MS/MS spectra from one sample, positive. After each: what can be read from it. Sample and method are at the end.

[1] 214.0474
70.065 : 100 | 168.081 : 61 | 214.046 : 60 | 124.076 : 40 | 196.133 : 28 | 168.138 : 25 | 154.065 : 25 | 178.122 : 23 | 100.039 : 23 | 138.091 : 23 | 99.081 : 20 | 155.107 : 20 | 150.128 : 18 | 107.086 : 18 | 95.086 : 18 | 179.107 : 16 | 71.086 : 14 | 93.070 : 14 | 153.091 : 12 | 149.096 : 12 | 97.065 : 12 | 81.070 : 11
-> Ion formula C10H9NNaO3+; adduct and structure open. Another ion of the same compound would help confirm this. Much of the strong signal is not assigned to this ion. Observed at 2.0 min.

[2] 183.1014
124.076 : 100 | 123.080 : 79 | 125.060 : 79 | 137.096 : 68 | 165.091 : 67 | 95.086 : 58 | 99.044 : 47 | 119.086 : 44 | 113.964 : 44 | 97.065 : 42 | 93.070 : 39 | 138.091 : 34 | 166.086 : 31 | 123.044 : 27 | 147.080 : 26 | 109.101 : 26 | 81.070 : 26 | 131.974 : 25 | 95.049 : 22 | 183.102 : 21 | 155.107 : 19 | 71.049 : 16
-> Ion formula C10H15O3+; adduct and structure open. Observed at 2.0 min.
Annotated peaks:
71.049 = C4H7O+
81.070 = C6H9+
93.070 = C7H9+ (loss of C3H6O3)
95.049 = C6H7O+ (loss of C4H8O2)
95.086 = C7H11+ (loss of C3H4O3)
97.065 = C6H9O+ (loss of C4H6O2)
99.044 = C5H7O2+ (loss of C5H8O)
109.101 = C8H13+ (loss of C2H2O3)
119.086 = C9H11+ (loss of CH2O2 + H2O)
123.044 = C7H7O2+ (loss of C3H8O)
123.080 = C8H11O+ (loss of C2H4O2)
125.060 = C7H9O2+ (loss of C3H6O)
137.096 = C9H13O+ (loss of CH2O2)
147.080 = C10H11O+ (loss of 2 H2O)
155.107 = C9H15O2+ (loss of CO)
165.091 = C10H13O2+ (loss of H2O)
183.102 = precursor

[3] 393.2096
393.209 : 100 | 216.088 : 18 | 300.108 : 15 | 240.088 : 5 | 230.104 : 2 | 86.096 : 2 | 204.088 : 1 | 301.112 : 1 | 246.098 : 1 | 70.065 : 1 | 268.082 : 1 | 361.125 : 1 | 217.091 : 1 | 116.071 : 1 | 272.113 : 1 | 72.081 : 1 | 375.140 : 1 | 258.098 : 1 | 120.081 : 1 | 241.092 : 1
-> Best ion formula, uncertain: C16H34NaO9+. Another ion of the same compound would help confirm this. Observed at 2.0 min.

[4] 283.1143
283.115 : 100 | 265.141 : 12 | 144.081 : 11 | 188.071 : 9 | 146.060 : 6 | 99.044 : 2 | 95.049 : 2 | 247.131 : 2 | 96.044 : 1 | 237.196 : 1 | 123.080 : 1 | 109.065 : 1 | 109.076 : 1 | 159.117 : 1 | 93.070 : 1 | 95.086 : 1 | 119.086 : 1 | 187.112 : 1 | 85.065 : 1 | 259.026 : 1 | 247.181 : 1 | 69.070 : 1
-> Small ions: 159.117 C12H15+, 119.086 C9H11+, 95.086 C7H11+, 93.070 C7H9+, 69.070 C5H9+. Observed at 2.0 min.

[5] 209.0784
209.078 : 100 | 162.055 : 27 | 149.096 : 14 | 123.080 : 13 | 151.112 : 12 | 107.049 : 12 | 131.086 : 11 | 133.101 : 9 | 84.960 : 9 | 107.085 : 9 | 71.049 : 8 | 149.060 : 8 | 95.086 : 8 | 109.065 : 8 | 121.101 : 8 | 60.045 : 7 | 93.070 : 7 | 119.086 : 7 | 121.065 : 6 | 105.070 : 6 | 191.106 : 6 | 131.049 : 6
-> Likely formula C9H14O4 ([M+Na]+, ion C9H14NaO4+). Another ion of the same compound would help confirm this. Observed at 2.0 min.
Annotated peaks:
71.049 = C4H7O+
93.070 = C7H9+
95.086 = C7H11+
105.070 = C8H9+
107.049 = C7H7O+
107.085 = C8H11+
109.065 = C7H9O+
121.065 = C8H9O+ (loss of CH5NaO3)
123.080 = C8H11O+ (loss of CH3NaO3)
131.049 = C9H7O+ (loss of H7NaO3)
149.060 = C9H9O2+ (loss of H5NaO2)
209.078 = precursor

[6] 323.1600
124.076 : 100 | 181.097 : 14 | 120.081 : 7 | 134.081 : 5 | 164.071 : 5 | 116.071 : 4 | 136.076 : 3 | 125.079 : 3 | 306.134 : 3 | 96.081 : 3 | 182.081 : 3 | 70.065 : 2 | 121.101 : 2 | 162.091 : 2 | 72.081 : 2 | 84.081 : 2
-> Ion formula C16H23N2O5+; adduct and structure open. This scan alone may not settle the call. Observed at 2.1 min.
Annotated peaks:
120.081 = C8H10N+
124.076 = C7H10NO+
134.081 = C5H12NO3+
164.071 = C9H10NO2+
181.097 = C9H13N2O2+

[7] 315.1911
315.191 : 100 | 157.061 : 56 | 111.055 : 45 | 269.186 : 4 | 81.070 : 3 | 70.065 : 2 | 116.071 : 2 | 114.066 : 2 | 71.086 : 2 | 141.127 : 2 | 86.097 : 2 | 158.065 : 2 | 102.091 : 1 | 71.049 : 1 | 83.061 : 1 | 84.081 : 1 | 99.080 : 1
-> Best ion formula, uncertain: C15H27N2O5+. This spectrum alone may not be enough to confirm it. Observed at 1.9 min.
Annotated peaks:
81.070 = C6H9+
111.055 = C5H7N2O+
157.061 = C6H9N2O3+
269.186 = C14H25N2O3+ (loss of CH2O2)
315.191 = precursor

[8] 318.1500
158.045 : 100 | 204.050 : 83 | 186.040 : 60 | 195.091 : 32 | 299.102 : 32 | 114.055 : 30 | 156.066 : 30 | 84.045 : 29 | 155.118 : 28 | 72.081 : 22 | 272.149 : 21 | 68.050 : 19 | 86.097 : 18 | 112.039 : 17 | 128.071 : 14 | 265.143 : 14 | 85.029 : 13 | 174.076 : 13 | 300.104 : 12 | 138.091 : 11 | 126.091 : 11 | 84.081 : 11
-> Small ions: 114.055 C5H8NO2+, 112.039 C5H6NO2+, 86.097 C5H12N+, 85.029 C4H5O2+, 84.081 C5H10N+, 84.045 C4H6NO+, 72.081 C4H10N+, 68.050 C4H6N+. Possible markers: 86.097 (leucine or isoleucine immonium), 84.045 (glutamate or glutamine fragment). Observed at 1.9 min.

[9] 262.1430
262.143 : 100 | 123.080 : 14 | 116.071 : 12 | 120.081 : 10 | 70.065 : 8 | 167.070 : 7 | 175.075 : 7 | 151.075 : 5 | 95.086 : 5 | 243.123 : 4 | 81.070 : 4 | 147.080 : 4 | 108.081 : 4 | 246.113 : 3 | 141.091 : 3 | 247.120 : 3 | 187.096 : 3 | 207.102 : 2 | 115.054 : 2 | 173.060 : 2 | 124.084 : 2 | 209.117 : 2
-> Likely formula C15H19NO3 ([M+H]+, ion C15H20NO3+). Observed at 2.0 min.
Annotated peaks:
70.065 = C4H8N+
81.070 = C6H9+
95.086 = C7H11+
108.081 = C7H10N+
115.054 = C9H7+
116.071 = C5H10NO2+
120.081 = C8H10N+
123.080 = C8H11O+
141.091 = C8H13O2+
147.080 = C10H11O+
151.075 = C9H11O2+
167.070 = C9H11O3+ (loss of C6H9N)
173.060 = C11H9O2+ (loss of C4H11NO)
175.075 = C11H11O2+ (loss of C4H9NO)
207.102 = C12H15O3+ (loss of C3H5N)
209.117 = C12H17O3+ (loss of C3H3N)
246.113 = C14H16NO3+ (loss of CH4)
247.120 = C14H17NO3+•
262.143 = precursor

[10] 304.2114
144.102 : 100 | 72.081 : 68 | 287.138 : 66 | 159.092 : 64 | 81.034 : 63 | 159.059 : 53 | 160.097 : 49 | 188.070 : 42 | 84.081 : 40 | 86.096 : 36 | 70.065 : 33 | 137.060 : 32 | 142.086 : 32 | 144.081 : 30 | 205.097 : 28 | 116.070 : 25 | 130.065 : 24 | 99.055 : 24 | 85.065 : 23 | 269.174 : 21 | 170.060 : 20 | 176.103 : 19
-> A weak lead: CAR 8:0;O, C15H29NO5, [M+H]+. This scan alone may not settle the call. Observed at 2.0 min.
Annotated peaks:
70.065 = C4H8N+
72.081 = C4H10N+
81.034 = C5H5O+
84.081 = C5H10N+
85.065 = C5H9O+
86.096 = C5H12N+
116.070 = C5H10NO2+
130.065 = C9H8N+
137.060 = C8H9O2+
142.086 = C7H12NO2+
144.081 = C10H10N+
144.102 = C7H14NO2+
160.097 = C7H14NO3+
269.174 = C15H25O4+ (loss of H2O + NH3)

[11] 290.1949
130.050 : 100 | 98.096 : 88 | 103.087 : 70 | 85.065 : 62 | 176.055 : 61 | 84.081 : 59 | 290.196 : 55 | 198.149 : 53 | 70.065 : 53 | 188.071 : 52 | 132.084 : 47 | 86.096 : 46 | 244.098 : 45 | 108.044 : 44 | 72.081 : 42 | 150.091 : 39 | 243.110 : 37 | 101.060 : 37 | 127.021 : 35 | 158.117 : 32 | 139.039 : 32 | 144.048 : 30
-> Best ion formula, uncertain: C14H28NO5+. This scan alone may not settle the call. Observed at 1.9 min.
Annotated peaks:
70.065 = C4H8N+
72.081 = C4H10N+
84.081 = C5H10N+
85.065 = C5H9O+
86.096 = C5H12N+
98.096 = C6H12N+
101.060 = C5H9O2+
108.044 = C6H6NO+
130.050 = C5H8NO3+
139.039 = C7H7O3+
150.091 = C9H12NO+
158.117 = C8H16NO2+
176.055 = C6H10NO5+
198.149 = C11H20NO2+ (loss of C3H8O3)
290.196 = precursor

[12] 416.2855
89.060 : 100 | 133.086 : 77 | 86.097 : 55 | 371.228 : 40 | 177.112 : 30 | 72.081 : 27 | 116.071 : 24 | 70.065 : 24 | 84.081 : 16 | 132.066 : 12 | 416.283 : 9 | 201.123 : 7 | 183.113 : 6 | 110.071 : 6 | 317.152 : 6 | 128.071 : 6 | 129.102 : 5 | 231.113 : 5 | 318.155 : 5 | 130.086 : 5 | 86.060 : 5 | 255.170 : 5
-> Best ion formula, uncertain: C18H42NO9+. This scan alone may not settle the call. Observed at 2.0 min.
Annotated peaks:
89.060 = C4H9O2+
177.112 = C8H17O4+
371.228 = C16H35O9+ (loss of C2H7N)
416.283 = precursor

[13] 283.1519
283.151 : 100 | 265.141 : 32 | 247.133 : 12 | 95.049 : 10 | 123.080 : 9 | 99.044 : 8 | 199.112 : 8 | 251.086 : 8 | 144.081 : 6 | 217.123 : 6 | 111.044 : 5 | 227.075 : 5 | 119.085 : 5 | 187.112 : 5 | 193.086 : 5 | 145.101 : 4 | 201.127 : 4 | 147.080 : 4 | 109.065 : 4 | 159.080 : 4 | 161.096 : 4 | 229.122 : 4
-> Losses from the precursor: H2O to 265.141, 2 H2O to 247.133. Small ions: 145.101 C11H13+, 144.081 C10H10N+, 119.085 C9H11+. Observed at 2.1 min.

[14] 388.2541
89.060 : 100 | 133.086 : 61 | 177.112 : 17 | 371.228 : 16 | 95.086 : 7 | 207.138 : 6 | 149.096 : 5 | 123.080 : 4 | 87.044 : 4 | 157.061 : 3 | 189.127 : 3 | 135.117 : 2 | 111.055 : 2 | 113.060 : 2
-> [M+NH4]+ of C16H34O9, probably Octaethylene glycol, OCCOCCOCCOCCOCCOCCOCCOCCO. Likely class: Organooxygen compounds. Observed at 1.9 min.
Candidates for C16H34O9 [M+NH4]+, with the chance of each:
Octaethylene glycol, OCCOCCOCCOCCOCCOCCOCCOCCO 73%
something else 27%
Annotated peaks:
89.060 = C4H9O2+
95.086 = C7H11+
123.080 = C8H11O+
149.096 = C10H13O+
177.112 = C8H17O4+
207.138 = C13H19O2+
371.228 = C16H35O9+ (loss of NH3)

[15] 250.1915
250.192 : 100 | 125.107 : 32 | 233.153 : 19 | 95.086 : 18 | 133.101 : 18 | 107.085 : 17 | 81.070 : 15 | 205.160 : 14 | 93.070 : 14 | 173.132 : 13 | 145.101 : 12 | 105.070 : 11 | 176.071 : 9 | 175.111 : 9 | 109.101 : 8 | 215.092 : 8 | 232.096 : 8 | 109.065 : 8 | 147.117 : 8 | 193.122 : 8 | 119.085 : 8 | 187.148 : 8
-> Small ions: 173.132 C13H17+, 147.117 C11H15+, 145.101 C11H13+, 125.107 C7H13N2+, 119.085 C9H11+, 109.101 C8H13+, 107.085 C8H11+, 105.070 C8H9+, 95.086 C7H11+, 93.070 C7H9+, 81.070 C6H9+. Formula candidates: C14H24N3O+ 0.37. Observed at 1.9 min.

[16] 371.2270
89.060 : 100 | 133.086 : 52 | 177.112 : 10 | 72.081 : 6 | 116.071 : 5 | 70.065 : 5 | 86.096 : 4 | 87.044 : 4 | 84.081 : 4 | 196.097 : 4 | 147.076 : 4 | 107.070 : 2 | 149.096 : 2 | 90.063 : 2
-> [M+H]+ of C16H34O9, probably Octaethylene glycol, OCCOCCOCCOCCOCCOCCOCCOCCO. Observed at 1.9 min.
Candidates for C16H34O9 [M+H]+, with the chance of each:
Octaethylene glycol, OCCOCCOCCOCCOCCOCCOCCOCCO 90%
something else 10%
Annotated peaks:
89.060 = C4H9O2+
177.112 = C8H17O4+

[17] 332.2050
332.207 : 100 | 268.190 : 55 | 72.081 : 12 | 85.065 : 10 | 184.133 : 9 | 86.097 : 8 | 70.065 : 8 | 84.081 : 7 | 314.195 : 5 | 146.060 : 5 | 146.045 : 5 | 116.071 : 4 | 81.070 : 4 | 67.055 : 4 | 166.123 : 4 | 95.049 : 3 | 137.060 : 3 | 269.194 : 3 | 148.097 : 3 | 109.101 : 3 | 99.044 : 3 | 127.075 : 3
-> Best ion formula, uncertain: C16H30NO6+. This spectrum alone may not be enough to confirm it. Observed at 2.1 min.
Annotated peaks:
67.055 = C5H7+
81.070 = C6H9+
85.065 = C5H9O+
95.049 = C6H7O+
99.044 = C5H7O2+
109.101 = C8H13+
127.075 = C7H11O2+
137.060 = C8H9O2+
166.123 = C10H16NO+
184.133 = C10H18NO2+
268.190 = C15H26NO3+ (loss of CH2O2 + H2O)
314.195 = C16H28NO5+ (loss of H2O)
332.207 = precursor

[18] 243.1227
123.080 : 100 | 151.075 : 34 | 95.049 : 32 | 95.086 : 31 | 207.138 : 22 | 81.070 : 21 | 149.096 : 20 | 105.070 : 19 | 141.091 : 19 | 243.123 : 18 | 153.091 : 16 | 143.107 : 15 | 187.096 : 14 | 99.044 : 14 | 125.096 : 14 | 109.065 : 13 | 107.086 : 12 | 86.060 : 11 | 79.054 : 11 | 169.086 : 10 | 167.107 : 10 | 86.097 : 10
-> Likely formula C12H18O5 ([M+H]+, ion C12H19O5+). Observed at 2.0 min.
Annotated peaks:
79.054 = C6H7+
81.070 = C6H9+
95.049 = C6H7O+
95.086 = C7H11+
99.044 = C5H7O2+
105.070 = C8H9+
107.086 = C8H11+
109.065 = C7H9O+
123.080 = C8H11O+
125.096 = C8H13O+
141.091 = C8H13O2+
143.107 = C8H15O2+
149.096 = C10H13O+ (loss of C2H6O4)
151.075 = C9H11O2+ (loss of C3H8O3)
153.091 = C9H13O2+ (loss of C3H6O3)
167.107 = C10H15O2+ (loss of C2H4O3)
169.086 = C9H13O3+ (loss of C3H6O2)
187.096 = C9H15O4+ (loss of C3H4O)
243.123 = precursor

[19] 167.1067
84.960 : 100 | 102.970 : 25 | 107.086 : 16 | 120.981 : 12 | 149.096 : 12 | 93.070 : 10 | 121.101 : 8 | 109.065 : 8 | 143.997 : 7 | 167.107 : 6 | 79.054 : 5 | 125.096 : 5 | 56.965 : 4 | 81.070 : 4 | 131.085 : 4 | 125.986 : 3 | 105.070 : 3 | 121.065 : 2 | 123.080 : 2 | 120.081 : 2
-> Likely formula C10H14O2 ([M+H]+, ion C10H15O2+). Much of the strong signal is not assigned to this ion. Observed at 2.0 min.

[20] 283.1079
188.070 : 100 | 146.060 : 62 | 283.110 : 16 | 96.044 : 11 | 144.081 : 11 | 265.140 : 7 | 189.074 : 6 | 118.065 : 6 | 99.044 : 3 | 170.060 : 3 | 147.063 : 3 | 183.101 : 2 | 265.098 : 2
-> Ion formula C16H15N2O3+; adduct and structure open. This scan alone may not settle the call. Observed at 1.9 min.
Candidates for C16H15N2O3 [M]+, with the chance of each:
O=C(O)C(Cc1c[nH]c2ccccc12)[n+]1cccc(O)c1 (in silico) 18%
something else 82%
Annotated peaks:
96.044 = C5H6NO+
118.065 = C8H8N+
144.081 = C10H10N+
146.060 = C9H8NO+
188.070 = C11H10NO2+ (loss of C5H5NO)
283.110 = precursor

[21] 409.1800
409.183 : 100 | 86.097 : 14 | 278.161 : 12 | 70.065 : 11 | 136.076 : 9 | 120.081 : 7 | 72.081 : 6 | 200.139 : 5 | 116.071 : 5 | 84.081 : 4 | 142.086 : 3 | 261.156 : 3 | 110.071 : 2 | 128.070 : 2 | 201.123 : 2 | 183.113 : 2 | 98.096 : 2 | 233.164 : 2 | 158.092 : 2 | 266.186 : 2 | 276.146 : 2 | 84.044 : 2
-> Small ions: 120.081 C8H10N+, 116.071 C5H10NO2+, 98.096 C6H12N+, 86.097 C5H12N+, 84.081 C5H10N+, 84.044 C4H6NO+, 72.081 C4H10N+, 70.065 C4H8N+. Possible markers: 120.081 (phenylalanine immonium), 86.097 (leucine or isoleucine immonium), 84.081 (lysine or pipecolate immonium). Observed at 1.9 min.

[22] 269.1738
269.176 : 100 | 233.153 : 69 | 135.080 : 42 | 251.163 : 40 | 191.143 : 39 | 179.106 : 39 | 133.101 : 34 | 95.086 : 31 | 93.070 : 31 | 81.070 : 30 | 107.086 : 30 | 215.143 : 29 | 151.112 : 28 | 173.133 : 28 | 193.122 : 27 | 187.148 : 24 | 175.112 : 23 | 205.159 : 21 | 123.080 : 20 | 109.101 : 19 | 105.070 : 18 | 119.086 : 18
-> Losses from the precursor: H2O to 251.163, 2 H2O to 233.153, 3 H2O to 215.143, CH2O2 + H2O to 205.159. Small ions: 119.086 C9H11+, 109.101 C8H13+, 107.086 C8H11+, 105.070 C8H9+, 95.086 C7H11+, 93.070 C7H9+, 81.070 C6H9+. Observed at 1.9 min.

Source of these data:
Organism or sample type: Homo sapiens
Instrument: Q Exactive
Extract: ethanol-water (9:1)
Clinical group: healthy
Material: feces
Method: C18 positive ESI, Q Exactive
Title: Amerindians UrbanizationGradient
Tags: feces, urine, skin, urban
Accession: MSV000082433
